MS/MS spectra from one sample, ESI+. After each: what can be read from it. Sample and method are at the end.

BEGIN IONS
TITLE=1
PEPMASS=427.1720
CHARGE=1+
133.0637 100 C9H9O+
427.1715 77 C24H27O7+ (precursor)
147.0428 54 C9H7O2+
131.0481 53 C9H7O+
119.0482 36 C8H7O+
129.0536 33 C6H9O3+
149.0585 31 C9H9O2+
119.0846 29 C9H11+
135.0793 29 C9H11O+
111.0431 14 C6H7O2+
263.1046 14 C18H15O2+ loss of C6H12O5
277.1047 9 C15H17O5+ loss of C9H10O2
281.1147 8 C18H17O3+ loss of C6H10O4
163.0374 8 C9H7O3+
235.1091 6 C17H15O+ loss of C7H12O6
107.0847 6 C8H11+
105.0692 6 C8H9+
END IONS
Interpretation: Tentative composition C24H27O7+. This ion alone may not settle the call. It comes off at 7.3 min.

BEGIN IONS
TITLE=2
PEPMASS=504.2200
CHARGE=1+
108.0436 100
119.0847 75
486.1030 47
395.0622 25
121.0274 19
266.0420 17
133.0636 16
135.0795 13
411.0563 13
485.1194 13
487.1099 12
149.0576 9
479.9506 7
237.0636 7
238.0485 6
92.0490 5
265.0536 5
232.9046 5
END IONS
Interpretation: By mass alone: 135.0795 C9H11O+, 119.0847 C9H11+, 108.0436 C6H6NO+, 92.0490 C6H6N+. It comes off at 8.3 min.

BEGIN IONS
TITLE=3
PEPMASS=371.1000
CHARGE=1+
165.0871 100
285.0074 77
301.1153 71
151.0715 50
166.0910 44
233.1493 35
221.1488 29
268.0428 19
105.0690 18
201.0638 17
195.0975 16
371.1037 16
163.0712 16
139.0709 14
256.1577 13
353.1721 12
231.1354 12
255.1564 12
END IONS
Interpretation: By mass alone: 105.0690 C8H9+. It comes off at 7.3 min.

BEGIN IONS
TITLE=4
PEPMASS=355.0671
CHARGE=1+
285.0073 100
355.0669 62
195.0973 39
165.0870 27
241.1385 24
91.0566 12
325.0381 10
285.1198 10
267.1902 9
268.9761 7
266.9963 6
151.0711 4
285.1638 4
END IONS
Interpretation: Likely siloxane background ion. It comes off at 7.3 min.

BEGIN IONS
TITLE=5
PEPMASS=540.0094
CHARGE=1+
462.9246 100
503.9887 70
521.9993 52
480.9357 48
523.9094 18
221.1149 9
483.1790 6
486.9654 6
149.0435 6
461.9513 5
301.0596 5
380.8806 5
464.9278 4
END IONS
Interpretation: Losses from the precursor: H2O to 521.9993, 2 H2O to 503.9887, C3H9N to 480.9357. By mass alone: 149.0435 C5H9O5+. It comes off at 7.5 min.

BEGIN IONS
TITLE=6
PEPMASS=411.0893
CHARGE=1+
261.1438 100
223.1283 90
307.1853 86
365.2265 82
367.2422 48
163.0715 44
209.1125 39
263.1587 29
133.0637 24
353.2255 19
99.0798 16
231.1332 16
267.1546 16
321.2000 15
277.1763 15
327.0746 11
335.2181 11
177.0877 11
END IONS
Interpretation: By mass alone: 99.0798 C6H11O+. It comes off at 7.4 min.

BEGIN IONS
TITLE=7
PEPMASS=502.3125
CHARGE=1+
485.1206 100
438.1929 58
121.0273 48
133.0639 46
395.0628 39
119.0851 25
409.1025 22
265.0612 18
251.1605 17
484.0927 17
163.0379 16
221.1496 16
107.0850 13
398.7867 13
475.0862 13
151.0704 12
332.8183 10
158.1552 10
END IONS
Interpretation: By mass alone: 119.0851 C9H11+, 107.0850 C8H11+. It comes off at 8.0 min.

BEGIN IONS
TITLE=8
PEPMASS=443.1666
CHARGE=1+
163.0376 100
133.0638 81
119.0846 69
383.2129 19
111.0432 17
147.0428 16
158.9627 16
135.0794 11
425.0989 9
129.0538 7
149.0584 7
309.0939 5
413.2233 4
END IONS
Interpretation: Tentative formulas, best first: C24H27O8+, score 0.82. If right, neutral C24H26O8, [M+H]+. Under C24H27O8+: assigned ions: 309.0939 C15H17O7+, 163.0376 C9H7O3+, 149.0584 C9H9O2+, 147.0428 C9H7O2+, 135.0794 C9H11O+, 133.0638 C9H9O+, 129.0538 C6H9O3+, 119.0846 C9H11+, 111.0432 C6H7O2+. It comes off at 8.0 min.

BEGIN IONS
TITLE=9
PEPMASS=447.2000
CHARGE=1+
119.0846 100 C9H11+
151.0741 42 C9H11O2+
106.0769 21 C8H10+•
133.0637 5 C9H9O+
117.0689 4 C9H9+
END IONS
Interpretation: C24H31O8+; most likely C24H30O8 as [M+H]+. No structure assigned. It comes off at 8.6 min.
Structure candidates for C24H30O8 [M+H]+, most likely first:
COc1ccc(C2OC3COC(c4ccc(C)c(C)c4)OC3C(C(O)CO)O2)cc1OC: 0.13
COc1ccc(C2OCC3OC(c4ccc(C)c(C)c4)OC(C(O)CO)C3O2)cc1OC: 0.09
something else: 0.78

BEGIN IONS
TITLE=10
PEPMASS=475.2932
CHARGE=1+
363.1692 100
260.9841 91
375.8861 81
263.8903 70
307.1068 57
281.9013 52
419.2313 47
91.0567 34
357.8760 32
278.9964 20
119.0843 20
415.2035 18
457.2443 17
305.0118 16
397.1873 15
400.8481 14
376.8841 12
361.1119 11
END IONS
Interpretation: C28H44O4P+; most likely C28H43O4P as [M+H]+. No structure assigned. Much of the strong signal is not assigned to this ion. It comes off at 7.0 min.

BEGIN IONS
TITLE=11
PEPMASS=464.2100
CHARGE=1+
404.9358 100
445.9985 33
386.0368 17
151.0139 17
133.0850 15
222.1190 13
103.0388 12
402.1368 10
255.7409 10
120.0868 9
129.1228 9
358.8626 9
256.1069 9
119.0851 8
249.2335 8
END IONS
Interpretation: By mass alone: 133.0850 C6H13O3+, 119.0851 C9H11+, 103.0388 C4H7O3+. It comes off at 7.6 min.

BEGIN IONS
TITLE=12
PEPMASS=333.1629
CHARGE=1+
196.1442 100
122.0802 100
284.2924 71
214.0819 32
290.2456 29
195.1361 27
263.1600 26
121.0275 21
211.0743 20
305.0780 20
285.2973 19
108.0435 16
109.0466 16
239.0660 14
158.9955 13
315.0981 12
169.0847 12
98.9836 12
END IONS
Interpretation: By mass alone: 122.0802 C4H12NO3+, 108.0435 C6H6NO+. It comes off at 7.2 min.

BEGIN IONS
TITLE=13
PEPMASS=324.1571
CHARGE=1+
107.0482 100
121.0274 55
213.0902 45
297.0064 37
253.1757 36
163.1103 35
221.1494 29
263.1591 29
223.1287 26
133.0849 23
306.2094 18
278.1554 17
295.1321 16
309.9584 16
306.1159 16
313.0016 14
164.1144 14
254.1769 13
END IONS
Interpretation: Tentative composition C20H22NO3+. It comes off at 8.2 min.

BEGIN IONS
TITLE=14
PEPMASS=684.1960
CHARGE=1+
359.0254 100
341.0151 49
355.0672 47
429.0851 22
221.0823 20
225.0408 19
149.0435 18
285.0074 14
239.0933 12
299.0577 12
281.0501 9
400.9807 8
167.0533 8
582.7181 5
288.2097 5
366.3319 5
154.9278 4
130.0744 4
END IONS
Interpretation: Likely siloxane background ion. It comes off at 7.5 min.

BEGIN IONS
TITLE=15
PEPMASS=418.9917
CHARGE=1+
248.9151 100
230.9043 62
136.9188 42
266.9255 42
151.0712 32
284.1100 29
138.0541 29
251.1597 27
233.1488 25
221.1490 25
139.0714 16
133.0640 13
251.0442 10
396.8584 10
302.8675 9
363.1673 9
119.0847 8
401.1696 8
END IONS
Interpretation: Likely inorganic or metal-containing ion. It comes off at 7.5 min.

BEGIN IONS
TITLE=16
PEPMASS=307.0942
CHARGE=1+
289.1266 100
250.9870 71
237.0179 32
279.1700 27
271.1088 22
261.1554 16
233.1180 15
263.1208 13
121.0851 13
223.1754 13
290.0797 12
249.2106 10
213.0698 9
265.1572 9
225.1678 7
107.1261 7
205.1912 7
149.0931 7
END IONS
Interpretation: The ion is C19H15O4+. This scan alone may not settle the call. Much of the strong signal is not assigned to this ion. It comes off at 8.6 min.

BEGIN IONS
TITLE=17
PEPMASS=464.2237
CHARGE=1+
119.0848 100 C9H11+
135.0789 47 C9H11O+
151.0734 40 C9H11O2+
404.9342 35
167.0688 35 C9H11O3+
133.0638 25 C9H9O+
129.0529 18 C6H9O3+
305.8779 18
446.0009 17
120.0873 17
354.6908 14
313.9762 12
184.7962 11
END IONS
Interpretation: Tentative composition C24H34NO8+. This scan alone may not settle the call. It comes off at 8.6 min.

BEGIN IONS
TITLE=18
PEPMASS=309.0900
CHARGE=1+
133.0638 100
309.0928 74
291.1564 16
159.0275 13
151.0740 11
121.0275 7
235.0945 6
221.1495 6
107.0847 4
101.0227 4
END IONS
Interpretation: Tentative formulas, best first: C10H17N2O9+, score 0.31. It comes off at 8.7 min.

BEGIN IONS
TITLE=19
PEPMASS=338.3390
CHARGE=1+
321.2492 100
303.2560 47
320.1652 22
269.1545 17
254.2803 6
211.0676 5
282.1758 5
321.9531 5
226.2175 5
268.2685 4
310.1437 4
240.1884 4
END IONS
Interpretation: The ion is C22H44NO+. This scan alone may not settle the call. Much of the strong signal is not assigned to this ion. It comes off at 7.5 min.

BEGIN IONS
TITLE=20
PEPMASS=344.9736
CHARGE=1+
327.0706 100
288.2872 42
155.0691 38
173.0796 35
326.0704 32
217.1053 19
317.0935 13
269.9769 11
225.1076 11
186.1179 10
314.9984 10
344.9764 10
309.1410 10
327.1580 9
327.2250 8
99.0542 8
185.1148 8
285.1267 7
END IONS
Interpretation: By mass alone: 99.0542 C4H7N2O+. It comes off at 7.9 min.

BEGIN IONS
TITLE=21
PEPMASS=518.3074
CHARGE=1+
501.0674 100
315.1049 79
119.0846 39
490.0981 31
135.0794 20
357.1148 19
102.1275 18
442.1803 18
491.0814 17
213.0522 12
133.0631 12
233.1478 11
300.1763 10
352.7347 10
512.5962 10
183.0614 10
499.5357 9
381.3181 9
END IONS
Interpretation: By mass alone: 135.0794 C9H11O+, 119.0846 C9H11+, 102.1275 C6H16N+. It comes off at 8.0 min.

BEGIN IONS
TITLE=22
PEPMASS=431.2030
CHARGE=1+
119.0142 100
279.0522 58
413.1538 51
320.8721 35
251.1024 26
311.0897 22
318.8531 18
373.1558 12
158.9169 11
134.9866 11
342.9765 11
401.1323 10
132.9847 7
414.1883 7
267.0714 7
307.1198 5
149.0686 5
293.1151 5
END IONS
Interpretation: The ion is C24H31O7+. This scan alone may not settle the call. Much of the strong signal is not assigned to this ion. It comes off at 7.8 min.

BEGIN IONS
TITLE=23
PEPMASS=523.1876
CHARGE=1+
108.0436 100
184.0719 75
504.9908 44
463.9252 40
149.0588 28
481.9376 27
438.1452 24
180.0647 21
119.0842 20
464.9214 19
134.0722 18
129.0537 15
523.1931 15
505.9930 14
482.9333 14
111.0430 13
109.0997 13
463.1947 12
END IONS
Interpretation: By mass alone: 129.0537 C6H9O3+, 119.0842 C9H11+, 111.0430 C6H7O2+, 109.0997 C8H13+, 108.0436 C6H6NO+. It comes off at 7.8 min.

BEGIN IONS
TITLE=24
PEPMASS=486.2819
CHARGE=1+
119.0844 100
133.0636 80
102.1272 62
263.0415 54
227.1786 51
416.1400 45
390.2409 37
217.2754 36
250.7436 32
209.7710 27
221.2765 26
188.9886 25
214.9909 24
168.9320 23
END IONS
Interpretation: By mass alone: 119.0844 C9H11+, 102.1272 C6H16N+. Tentative formulas, best first: C28H40NO6+, score 0.44. It comes off at 8.5 min.

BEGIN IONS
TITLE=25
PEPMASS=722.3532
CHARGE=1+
187.0948 100 C9H15O4+
373.1821 54 C18H29O8+
169.0844 13 C9H13O3+
559.2683 10 C27H43O12+ loss of C6H13NO4
227.1260 8 C12H19O4+
111.0432 6 C6H7O2+
245.1359 4 C12H21O5+
END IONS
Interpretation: C33H56NO16+; most likely C33H52O16 as [M+NH4]+. No structure assigned. It comes off at 8.7 min.

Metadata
Organism or sample type: Homo sapiens
Mass spectrometer: LTQ Orbitrap Velos
Preparation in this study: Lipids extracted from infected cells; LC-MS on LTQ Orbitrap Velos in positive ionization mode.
Sample metadata: strain: 2B4; treatment: mock infection; method: lipidomics, positive ionization, LTQ Orbitrap Velos; material: cells; time: 12 h post-infection; dose: MOI 5
Study: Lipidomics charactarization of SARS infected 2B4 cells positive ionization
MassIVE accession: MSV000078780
